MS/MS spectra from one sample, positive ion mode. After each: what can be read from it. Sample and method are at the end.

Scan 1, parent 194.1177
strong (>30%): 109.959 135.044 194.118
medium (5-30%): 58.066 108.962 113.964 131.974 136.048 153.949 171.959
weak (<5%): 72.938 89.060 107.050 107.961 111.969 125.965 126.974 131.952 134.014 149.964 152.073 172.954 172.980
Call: Composition C11H16NO2+; not identified further. RT 190 s.

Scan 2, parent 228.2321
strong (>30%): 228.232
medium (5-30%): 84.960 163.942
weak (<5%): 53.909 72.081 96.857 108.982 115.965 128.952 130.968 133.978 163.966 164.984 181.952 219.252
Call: Tentative composition C14H30NO+. This scan alone may not settle the call. RT 189 s.

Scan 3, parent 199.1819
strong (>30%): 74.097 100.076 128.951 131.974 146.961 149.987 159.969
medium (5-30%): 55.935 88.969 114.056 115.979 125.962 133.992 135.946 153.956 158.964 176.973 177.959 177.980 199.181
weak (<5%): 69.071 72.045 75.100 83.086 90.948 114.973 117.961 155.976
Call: Likely formula C11H22N2O ([M+H]+, ion C11H23N2O+). Some main peaks are unassigned, so the spectrum may be mixed. RT 189 s.

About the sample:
Acquired on: Q-Exactive
Study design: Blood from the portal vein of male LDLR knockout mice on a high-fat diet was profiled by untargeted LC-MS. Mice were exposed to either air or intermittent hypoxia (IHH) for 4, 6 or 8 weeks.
Sample: method: C18 reversed-phase, positive mode, Q-Exactive; run type: blank
Project: Mouse Blood Metabolites
